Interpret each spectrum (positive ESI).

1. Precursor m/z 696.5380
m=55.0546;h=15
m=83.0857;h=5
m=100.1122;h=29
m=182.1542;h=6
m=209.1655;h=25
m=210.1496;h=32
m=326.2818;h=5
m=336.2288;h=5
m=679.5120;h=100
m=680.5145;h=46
Tentatively O=C1CCCCC(=O)NCCCCCCNC(=O)CCCCC(=O)NCCCCCCNC(=O)CCCCC(=O)NCCCCCCN1 or a related isomer (C36H66N6O6, [M+NH4]+). Retention 27.3 min. Collision energy 53.
Peak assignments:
679.5120: C36H67N6O6+
336.2288: C18H30N3O3+
210.1496: C12H20NO2+
209.1655: C12H21N2O+
182.1542: C11H20NO+
100.1122: C6H14N+
83.0857: C6H11+
55.0546: C4H7+
Possible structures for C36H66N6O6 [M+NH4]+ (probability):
O=C1CCCCC(=O)NCCCCCCNC(=O)CCCCC(=O)NCCCCCCNC(=O)CCCCC(=O)NCCCCCCN1 0.42
none of these 0.58

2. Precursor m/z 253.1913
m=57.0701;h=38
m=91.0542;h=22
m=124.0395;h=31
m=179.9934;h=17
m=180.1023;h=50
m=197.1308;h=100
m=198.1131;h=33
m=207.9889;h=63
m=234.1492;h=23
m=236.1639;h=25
Best ion formula, uncertain: C14H25N2O2+. Much of the strong signal is not assigned to this ion. The spectrum may be mixed. Retention 27.6 min. Collision energy 53.

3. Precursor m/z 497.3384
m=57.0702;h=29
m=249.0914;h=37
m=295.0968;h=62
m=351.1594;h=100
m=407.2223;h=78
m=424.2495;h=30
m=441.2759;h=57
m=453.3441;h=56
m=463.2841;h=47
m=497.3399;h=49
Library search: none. Ranked ion formulas (unconfirmed): C30H45N2O4+ 0.60. The first would be C30H44N2O4 as [M+H]+. If C30H45N2O4+: peaks explained: 441.2759 C26H37N2O4+, 424.2495 C26H34NO4+, 249.0914 C17H13O2+, 57.0702 C4H9+. Precursor loses C4H8 to 441.2759. Retention 27.8 min. Collision energy 53.

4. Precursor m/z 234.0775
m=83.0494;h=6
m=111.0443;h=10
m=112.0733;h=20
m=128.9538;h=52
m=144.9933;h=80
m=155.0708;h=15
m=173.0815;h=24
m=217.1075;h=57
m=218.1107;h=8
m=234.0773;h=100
Best ion formula, uncertain: C7H17NNaO4S+. Retention 28.0 min. Collision energy 53.

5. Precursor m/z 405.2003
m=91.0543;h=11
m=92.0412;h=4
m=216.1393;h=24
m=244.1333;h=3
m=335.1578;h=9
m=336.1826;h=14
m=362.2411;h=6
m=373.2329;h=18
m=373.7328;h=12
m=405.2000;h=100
The ion is C19H30N2NaO6+. This ion alone may not settle the call. Retention 27.8 min. Collision energy 53.

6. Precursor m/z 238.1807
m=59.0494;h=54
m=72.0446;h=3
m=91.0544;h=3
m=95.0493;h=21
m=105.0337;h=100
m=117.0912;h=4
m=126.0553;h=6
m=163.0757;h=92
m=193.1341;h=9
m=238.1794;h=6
Best ion formula, uncertain: C14H24NO2+. The spectrum may be mixed. Retention 27.7 min. Collision energy 53.
Peak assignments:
238.1794: C14H24NO2+ (precursor)
126.0553: C6H8NO2+
105.0337: C7H5O+
95.0493: C6H7O+
59.0494: C3H7O+

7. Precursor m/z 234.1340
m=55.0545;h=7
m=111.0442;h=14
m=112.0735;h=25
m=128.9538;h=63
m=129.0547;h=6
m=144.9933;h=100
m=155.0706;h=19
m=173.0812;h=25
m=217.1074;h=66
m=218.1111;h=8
The ion is C10H20NO5+. The spectrum may be mixed. Retention 27.9 min. Collision energy 53.

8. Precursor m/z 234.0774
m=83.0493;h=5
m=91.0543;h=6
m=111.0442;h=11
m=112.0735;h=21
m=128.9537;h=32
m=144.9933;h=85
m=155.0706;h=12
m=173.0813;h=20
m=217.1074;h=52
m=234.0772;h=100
Best ion formula, uncertain: C7H17NNaO4S+. Retention 27.7 min. Collision energy 53.
Peak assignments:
234.0772: C7H17NNaO4S+ (precursor)
144.9933: C3H6NaO3S+
112.0735: C4H11NNaO+
111.0442: C6H7O2+
91.0543: C7H7+
83.0493: C5H7O+
Possible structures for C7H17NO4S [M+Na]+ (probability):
C[N+](C)(CCO)CCCS(=O)(=O)[O-] 0.29
none of these 0.71

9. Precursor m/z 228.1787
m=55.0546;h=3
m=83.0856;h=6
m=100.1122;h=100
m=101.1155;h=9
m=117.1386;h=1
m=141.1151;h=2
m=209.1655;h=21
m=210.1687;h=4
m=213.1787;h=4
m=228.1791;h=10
Tentatively 1,8-diazacyclotetradecane-2,7-dione, O=C1CCCCC(=O)NCCCCCCN1 (C12H22N2O2, [M+H]+). The selected precursor is its M+1 isotope peak. Retention 28.0 min. Collision energy 53.

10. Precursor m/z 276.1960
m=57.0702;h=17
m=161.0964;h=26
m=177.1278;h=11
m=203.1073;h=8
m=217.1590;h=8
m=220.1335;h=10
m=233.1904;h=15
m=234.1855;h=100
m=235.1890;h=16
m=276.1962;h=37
C17H26NO2+; most likely C17H25NO2 as [M+H]+. No structure assigned. Retention 27.6 min. Collision energy 53.
Peak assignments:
276.1962: C17H26NO2+ (precursor)
234.1855: C15H24NO+
233.1904: C16H25O+
220.1335: C13H18NO2+
217.1590: C15H21O+
203.1073: C13H15O2+
177.1278: C12H17O+
161.0964: C11H13O+
57.0702: C4H9+

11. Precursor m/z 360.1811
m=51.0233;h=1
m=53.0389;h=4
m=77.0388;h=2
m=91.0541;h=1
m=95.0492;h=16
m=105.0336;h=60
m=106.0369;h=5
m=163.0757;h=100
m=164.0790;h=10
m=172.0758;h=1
Tentatively Di(propylene glycol) dibenzoate, CC(COCC(C)OC(=O)c1ccccc1)OC(=O)c1ccccc1 (C20H22O5, [M+NH4]+). Retention 27.3 min. Collision energy 53.
Peak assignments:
163.0757: C10H11O2+
105.0336: C7H5O+
95.0492: C6H7O+
53.0389: C4H5+
Possible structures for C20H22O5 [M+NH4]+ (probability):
Di(propylene glycol) dibenzoate, CC(COCC(C)OC(=O)c1ccccc1)OC(=O)c1ccccc1 0.62
2-(2-benzoyloxypropoxy)propyl benzoate, CC(COC(=O)c1ccccc1)OCC(C)OC(=O)c1ccccc1 0.14
2-(1-benzoyloxypropan-2-yloxy)propyl benzoate, CC(COC(=O)c1ccccc1)OC(C)COC(=O)c1ccccc1 0.06
3-(3-benzoyloxypropoxy)propyl benzoate, O=C(OCCCOCCCOC(=O)c1ccccc1)c1ccccc1 0.04
none of these 0.14

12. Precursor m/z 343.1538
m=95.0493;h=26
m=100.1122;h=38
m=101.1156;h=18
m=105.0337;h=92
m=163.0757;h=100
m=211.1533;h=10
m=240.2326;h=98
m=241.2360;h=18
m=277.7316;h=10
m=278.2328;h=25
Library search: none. No formula scored well. By mass alone: 100.1122 C6H14N+, 95.0493 C6H7O+. Retention 27.6 min. Collision energy 53.

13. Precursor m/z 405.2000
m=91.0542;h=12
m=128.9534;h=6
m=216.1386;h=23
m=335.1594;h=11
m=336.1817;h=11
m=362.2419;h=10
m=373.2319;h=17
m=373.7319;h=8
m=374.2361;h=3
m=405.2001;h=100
The ion is C19H30N2NaO6+. This ion alone may not settle the call. Retention 27.9 min. Collision energy 53.

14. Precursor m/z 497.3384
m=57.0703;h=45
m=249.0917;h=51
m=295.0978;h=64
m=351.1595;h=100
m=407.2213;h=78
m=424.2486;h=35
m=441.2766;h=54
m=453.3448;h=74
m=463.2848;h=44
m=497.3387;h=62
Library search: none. No formula scored well. Precursor loses C4H8 to 441.2766. By mass alone: 57.0703 C4H9+. Retention 28.0 min. Collision energy 53.

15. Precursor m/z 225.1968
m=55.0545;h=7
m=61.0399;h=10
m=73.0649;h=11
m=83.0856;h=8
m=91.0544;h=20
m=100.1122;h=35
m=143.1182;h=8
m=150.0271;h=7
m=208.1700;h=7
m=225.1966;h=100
Tentatively Dicyclohexylurea, O=C(NC1CCCCC1)NC1CCCCC1 or a related isomer (C13H24N2O, [M+H]+). Retention 27.8 min. Collision energy 53.
Peak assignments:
225.1966: C13H25N2O+ (precursor)
208.1700: C13H22NO+
143.1182: C7H15N2O+
100.1122: C6H14N+
91.0544: C7H7+
83.0856: C6H11+
73.0649: C4H9O+
55.0545: C4H7+
Possible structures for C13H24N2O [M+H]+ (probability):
Dicyclohexylurea, O=C(NC1CCCCC1)NC1CCCCC1 0.26
none of these 0.74

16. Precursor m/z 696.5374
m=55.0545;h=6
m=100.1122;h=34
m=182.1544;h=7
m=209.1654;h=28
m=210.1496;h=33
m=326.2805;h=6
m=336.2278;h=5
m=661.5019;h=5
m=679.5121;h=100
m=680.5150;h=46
Tentatively O=C1CCCCC(=O)NCCCCCCNC(=O)CCCCC(=O)NCCCCCCNC(=O)CCCCC(=O)NCCCCCCN1 or a related isomer (C36H66N6O6, [M+NH4]+). Retention 27.8 min. Collision energy 53.
Peak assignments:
679.5121: C36H67N6O6+
661.5019: C36H65N6O5+
336.2278: C18H30N3O3+
326.2805: C18H36N3O2+
210.1496: C12H20NO2+
209.1654: C12H21N2O+
182.1544: C11H20NO+
100.1122: C6H14N+
55.0545: C4H7+
Possible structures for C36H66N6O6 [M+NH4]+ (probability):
O=C1CCCCC(=O)NCCCCCCNC(=O)CCCCC(=O)NCCCCCCNC(=O)CCCCC(=O)NCCCCCCN1 0.42
none of these 0.58

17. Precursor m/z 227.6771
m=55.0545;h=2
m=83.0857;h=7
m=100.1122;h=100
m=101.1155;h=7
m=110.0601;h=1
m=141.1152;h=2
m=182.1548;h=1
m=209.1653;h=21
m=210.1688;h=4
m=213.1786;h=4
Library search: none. No formula scored well. The spectrum may be mixed. Retention 27.8 min. Collision energy 53.

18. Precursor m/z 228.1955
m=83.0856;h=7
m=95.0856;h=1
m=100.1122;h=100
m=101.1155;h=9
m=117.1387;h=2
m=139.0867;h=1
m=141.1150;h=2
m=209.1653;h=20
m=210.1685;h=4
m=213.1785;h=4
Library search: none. Ranked ion formulas (unconfirmed): C13H26NO2+ 0.25. By mass alone: 100.1122 C6H14N+, 83.0856 C6H11+. The spectrum may be mixed. Retention 27.7 min. Collision energy 53.

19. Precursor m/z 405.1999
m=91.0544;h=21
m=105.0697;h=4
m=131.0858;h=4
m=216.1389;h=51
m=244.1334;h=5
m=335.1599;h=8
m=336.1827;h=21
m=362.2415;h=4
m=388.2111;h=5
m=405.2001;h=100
C19H30N2NaO6+; most likely C19H30N2O6 as [M+Na]+. No structure assigned. This ion alone may not settle the call. Retention 27.5 min. Collision energy 53.
Peak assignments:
405.2001: C19H30N2NaO6+ (precursor)
335.1599: C17H23N2O5+
244.1334: C15H18NO2+
216.1389: C14H18NO+
131.0858: C10H11+
105.0697: C8H9+
91.0544: C7H7+

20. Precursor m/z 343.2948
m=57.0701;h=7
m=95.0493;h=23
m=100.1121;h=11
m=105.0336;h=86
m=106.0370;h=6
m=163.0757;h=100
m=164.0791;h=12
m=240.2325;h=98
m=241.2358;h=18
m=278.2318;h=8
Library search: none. No formula scored well. By mass alone: 100.1121 C6H14N+, 95.0493 C6H7O+, 57.0701 C4H9+. The spectrum may be mixed. Retention 27.6 min. Collision energy 53.

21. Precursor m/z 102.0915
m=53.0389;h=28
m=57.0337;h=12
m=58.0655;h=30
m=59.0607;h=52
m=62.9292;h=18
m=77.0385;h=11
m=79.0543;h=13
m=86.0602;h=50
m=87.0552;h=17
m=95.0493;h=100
The ion is C5H12NO+. Much of the strong signal is not assigned to this ion. Retention 27.5 min. Collision energy 53.

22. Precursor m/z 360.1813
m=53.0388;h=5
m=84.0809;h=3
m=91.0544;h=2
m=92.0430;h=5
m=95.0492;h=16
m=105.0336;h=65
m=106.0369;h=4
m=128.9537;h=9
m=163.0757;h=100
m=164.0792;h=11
Tentatively Di(propylene glycol) dibenzoate, CC(COCC(C)OC(=O)c1ccccc1)OC(=O)c1ccccc1 (C20H22O5, [M+NH4]+). Retention 27.8 min. Collision energy 53.
Peak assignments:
163.0757: C10H11O2+
105.0336: C7H5O+
95.0492: C6H7O+
53.0388: C4H5+
Possible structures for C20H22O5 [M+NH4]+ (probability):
Di(propylene glycol) dibenzoate, CC(COCC(C)OC(=O)c1ccccc1)OC(=O)c1ccccc1 0.61
2-(2-benzoyloxypropoxy)propyl benzoate, CC(COC(=O)c1ccccc1)OCC(C)OC(=O)c1ccccc1 0.14
2-(1-benzoyloxypropan-2-yloxy)propyl benzoate, CC(COC(=O)c1ccccc1)OC(C)COC(=O)c1ccccc1 0.06
3-(3-benzoyloxypropoxy)propyl benzoate, O=C(OCCCOCCCOC(=O)c1ccccc1)c1ccccc1 0.04
none of these 0.15

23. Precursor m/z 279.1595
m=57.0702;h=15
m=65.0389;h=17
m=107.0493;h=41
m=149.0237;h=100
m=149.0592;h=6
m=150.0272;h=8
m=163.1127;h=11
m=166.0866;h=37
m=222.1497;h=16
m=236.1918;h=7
C16H23O4+; most likely C16H22O4 as [M+H]+. No structure assigned. Class: Benzene and substituted derivatives. Retention 27.8 min. Collision energy 53.
Peak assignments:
163.1127: C11H15O+
149.0592: C9H9O2+
149.0237: C8H5O3+
107.0493: C7H7O+
65.0389: C5H5+
57.0702: C4H9+
Possible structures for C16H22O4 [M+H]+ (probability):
Dibutyl phthalate, CCCCOC(=O)c1ccccc1C(=O)OCCCC 0.26
Octyl hydrogen phthalate, CCCCCCCCOC(=O)c1ccccc1C(=O)O 0.08
Diisobutyl phthalate, CC(C)COC(=O)c1ccccc1C(=O)OCC(C)C 0.05
none of these 0.61

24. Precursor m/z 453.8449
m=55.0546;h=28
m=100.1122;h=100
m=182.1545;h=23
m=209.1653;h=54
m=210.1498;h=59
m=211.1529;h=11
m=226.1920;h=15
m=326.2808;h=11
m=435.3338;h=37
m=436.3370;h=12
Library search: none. No formula scored well. By mass alone: 100.1122 C6H14N+, 55.0546 C4H7+. The spectrum may be mixed. Retention 27.8 min. Collision energy 53.

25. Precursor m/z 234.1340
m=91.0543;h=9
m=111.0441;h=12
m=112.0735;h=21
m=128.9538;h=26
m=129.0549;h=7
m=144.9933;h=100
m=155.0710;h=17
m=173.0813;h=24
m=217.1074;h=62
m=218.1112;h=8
The ion is C10H20NO5+. The spectrum may be mixed. Retention 27.7 min. Collision energy 53.

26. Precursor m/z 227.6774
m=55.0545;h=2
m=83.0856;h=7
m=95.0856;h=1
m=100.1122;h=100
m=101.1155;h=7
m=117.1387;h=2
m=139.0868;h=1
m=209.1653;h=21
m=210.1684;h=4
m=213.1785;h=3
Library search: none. No formula scored well. The spectrum may be mixed. Retention 27.3 min. Collision energy 53.

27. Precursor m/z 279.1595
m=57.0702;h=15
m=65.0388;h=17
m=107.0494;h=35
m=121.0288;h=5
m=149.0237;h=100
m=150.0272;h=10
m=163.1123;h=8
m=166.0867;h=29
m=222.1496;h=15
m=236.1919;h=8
C16H23O4+; most likely C16H22O4 as [M+H]+. No structure assigned. Retention 27.3 min. Collision energy 53.
Peak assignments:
163.1123: C11H15O+
149.0237: C8H5O3+
121.0288: C7H5O2+
107.0494: C7H7O+
65.0388: C5H5+
57.0702: C4H9+
Possible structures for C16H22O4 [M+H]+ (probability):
Dibutyl phthalate, CCCCOC(=O)c1ccccc1C(=O)OCCCC 0.26
Octyl hydrogen phthalate, CCCCCCCCOC(=O)c1ccccc1C(=O)O 0.10
Butyl isobutyl phthalate, CCCCOC(=O)c1ccccc1C(=O)OCC(C)C 0.07
Diisobutyl phthalate, CC(C)COC(=O)c1ccccc1C(=O)OCC(C)C 0.06
none of these 0.51

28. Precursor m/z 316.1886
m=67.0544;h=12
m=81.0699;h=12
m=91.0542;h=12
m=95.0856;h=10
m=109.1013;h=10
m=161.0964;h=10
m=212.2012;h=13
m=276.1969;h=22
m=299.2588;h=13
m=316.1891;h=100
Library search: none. No formula scored well. By mass alone: 109.1013 C8H13+, 95.0856 C7H11+, 91.0542 C7H7+, 81.0699 C6H9+, 67.0544 C5H7+. Retention 27.8 min. Collision energy 53.

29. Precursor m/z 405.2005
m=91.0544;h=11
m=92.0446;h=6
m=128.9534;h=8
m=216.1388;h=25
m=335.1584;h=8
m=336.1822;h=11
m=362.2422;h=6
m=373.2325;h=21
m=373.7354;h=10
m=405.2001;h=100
The ion is C19H30N2NaO6+. This ion alone may not settle the call. Retention 28.0 min. Collision energy 53.

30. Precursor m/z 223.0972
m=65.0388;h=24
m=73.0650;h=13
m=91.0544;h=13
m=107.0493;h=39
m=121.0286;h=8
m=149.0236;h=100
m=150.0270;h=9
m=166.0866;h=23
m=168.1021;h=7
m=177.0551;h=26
[M+H]+ of C12H14O4, probably Diethyl phthalate, CCOC(=O)c1ccccc1C(=O)OCC. Retention 27.8 min. Collision energy 53.
Peak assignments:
177.0551: C10H9O3+
149.0236: C8H5O3+
121.0286: C7H5O2+
107.0493: C7H7O+
91.0544: C7H7+
73.0650: C4H9O+
65.0388: C5H5+
Possible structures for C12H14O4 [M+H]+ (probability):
Diethyl phthalate, CCOC(=O)c1ccccc1C(=O)OCC 0.78
2,2-diethoxy-1-benzofuran-3-one, CCOC1(OCC)Oc2ccccc2C1=O 0.07
Monobutyl phthalate, CCCCOC(=O)c1ccccc1C(=O)O 0.06
3,3-diethoxy-2-benzofuran-1-one, CCOC1(OCC)OC(=O)c2ccccc21 0.05
none of these 0.04

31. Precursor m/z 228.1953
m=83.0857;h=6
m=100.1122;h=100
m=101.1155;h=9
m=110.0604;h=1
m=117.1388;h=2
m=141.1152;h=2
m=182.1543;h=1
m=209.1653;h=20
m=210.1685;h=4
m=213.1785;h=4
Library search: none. No formula scored well. By mass alone: 100.1122 C6H14N+, 83.0857 C6H11+. The spectrum may be mixed. Retention 28.0 min. Collision energy 53.

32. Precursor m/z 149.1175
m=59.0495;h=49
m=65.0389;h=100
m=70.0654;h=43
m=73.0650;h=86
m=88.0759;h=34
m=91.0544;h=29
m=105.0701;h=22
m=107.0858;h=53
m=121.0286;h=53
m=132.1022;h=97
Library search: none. No formula scored well. By mass alone: 88.0759 C4H10NO+, 73.0650 C4H9O+, 70.0654 C4H8N+, 59.0495 C3H7O+. Retention 27.8 min. Collision energy 53.

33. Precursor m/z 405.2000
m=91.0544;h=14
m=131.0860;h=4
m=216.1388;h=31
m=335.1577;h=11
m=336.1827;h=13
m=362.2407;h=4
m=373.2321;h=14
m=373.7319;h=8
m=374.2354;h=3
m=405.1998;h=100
C19H30N2NaO6+; most likely C19H30N2O6 as [M+Na]+. No structure assigned. This ion alone may not settle the call. Retention 27.7 min. Collision energy 53.
Peak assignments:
405.1998: C19H30N2NaO6+ (precursor)
335.1577: C15H24N2NaO5+
216.1388: C14H18NO+
131.0860: C10H11+
91.0544: C7H7+

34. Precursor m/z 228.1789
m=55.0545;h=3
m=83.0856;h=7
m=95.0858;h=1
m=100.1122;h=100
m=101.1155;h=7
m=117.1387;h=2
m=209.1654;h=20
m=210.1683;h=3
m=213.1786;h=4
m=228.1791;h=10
Tentatively 1,8-diazacyclotetradecane-2,7-dione, O=C1CCCCC(=O)NCCCCCCN1 (C12H22N2O2, [M+H]+). The selected precursor is its M+1 isotope peak. Retention 27.7 min. Collision energy 53.

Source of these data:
Organism listed for the study: Mus musculus
Mass spectrometer: Thermo Q Exactive Orbitrap
Preparation in this study: Stool homogenized in 50% acetonitrile, extracted with cold methanol containing labelled internal standards; 10 uL injected on HILIC (ZIC-pHILIC) LC-MS, Q Exactive Orbitrap, full scan with polarity switching, 85-1275 m/z; IDEOM processing.
Sample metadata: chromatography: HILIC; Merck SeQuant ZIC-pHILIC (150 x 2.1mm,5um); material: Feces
Title: Human to mouse microbiota transfer model demonstrates disease-modifying effects of the short-chain fatty acid biotherapy modified microbiota
